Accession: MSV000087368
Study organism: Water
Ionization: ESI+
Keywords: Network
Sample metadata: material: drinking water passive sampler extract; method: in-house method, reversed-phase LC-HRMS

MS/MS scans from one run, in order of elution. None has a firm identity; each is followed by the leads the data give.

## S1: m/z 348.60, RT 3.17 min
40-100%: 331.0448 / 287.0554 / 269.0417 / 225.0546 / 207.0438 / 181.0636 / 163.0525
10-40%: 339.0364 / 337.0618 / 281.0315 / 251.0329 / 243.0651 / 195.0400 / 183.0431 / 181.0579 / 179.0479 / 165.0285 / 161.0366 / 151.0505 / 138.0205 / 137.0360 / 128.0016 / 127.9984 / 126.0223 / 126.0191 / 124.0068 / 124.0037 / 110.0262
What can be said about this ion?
Small ions: 126.0191 C5H4NO3+.

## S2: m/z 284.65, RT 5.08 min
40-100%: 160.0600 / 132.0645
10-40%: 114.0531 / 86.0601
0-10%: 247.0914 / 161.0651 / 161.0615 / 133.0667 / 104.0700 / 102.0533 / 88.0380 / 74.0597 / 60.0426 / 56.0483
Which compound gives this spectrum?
Small ions: 74.0597 C3H8NO+.

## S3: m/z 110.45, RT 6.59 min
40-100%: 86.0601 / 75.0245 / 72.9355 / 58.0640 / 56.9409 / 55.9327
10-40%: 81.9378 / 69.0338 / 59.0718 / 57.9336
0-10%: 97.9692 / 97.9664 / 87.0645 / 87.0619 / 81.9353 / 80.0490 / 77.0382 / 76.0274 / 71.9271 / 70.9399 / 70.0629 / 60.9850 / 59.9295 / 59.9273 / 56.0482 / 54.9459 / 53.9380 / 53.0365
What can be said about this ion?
No confident match or formula.

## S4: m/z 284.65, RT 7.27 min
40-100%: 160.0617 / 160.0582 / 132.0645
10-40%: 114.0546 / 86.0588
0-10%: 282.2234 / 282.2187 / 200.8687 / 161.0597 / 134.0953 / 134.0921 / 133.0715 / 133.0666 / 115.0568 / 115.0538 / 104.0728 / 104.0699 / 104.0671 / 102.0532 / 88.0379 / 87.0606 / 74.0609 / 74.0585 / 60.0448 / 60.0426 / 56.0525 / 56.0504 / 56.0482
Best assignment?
No annotation.

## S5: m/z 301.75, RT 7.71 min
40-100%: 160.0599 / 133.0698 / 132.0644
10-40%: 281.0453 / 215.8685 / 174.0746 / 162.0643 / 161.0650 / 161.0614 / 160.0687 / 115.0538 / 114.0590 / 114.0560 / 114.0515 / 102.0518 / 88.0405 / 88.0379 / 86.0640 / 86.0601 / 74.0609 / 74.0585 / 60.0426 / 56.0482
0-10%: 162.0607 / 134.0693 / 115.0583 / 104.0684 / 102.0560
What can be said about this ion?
Small ions: 86.0601 C4H8NO+.

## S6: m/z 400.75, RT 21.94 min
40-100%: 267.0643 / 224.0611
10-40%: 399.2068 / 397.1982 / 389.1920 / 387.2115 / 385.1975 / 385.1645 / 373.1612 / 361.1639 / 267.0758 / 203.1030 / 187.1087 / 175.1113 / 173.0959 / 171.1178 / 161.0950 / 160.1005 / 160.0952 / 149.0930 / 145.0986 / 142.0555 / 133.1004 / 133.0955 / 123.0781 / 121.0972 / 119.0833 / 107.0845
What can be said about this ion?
Small ions: 173.0959 C12H13O+, 121.0972 C4H13N2O2+.

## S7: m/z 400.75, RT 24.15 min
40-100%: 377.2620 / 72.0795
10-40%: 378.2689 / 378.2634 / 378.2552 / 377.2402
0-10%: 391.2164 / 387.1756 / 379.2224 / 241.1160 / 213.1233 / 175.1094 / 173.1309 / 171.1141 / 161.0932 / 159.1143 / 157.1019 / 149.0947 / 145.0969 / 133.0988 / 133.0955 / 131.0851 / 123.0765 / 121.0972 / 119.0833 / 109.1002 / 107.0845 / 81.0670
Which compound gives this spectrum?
Small ions: 121.0972 C4H13N2O2+.

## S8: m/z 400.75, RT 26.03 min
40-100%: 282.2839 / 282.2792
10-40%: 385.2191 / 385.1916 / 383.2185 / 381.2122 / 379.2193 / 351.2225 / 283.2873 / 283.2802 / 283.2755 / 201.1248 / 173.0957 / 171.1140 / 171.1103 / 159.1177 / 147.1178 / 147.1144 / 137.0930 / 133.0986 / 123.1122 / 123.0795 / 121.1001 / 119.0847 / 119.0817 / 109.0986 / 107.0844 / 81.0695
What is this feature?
Small ions: 119.0817 C4H11N2O2+.

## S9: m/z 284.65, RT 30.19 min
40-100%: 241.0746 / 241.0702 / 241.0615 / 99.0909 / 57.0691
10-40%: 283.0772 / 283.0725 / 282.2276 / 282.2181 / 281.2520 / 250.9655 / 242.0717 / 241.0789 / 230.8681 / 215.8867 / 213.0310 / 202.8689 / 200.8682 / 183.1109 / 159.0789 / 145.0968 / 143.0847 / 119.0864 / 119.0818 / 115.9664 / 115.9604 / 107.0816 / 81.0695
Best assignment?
Small ions: 81.0695 C6H9+.

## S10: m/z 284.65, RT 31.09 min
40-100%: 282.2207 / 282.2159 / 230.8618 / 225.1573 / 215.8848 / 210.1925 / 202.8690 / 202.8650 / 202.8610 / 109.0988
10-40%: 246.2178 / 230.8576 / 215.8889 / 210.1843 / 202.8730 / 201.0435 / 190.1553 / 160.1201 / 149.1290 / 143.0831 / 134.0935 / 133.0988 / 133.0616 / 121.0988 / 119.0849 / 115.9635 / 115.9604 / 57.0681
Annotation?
Unknown.

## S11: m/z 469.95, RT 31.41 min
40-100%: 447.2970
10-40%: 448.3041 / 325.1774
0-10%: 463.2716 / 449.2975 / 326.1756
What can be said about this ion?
Likely inorganic or metal-containing ion. A better scan would help confirm this. Confidence 0.78.
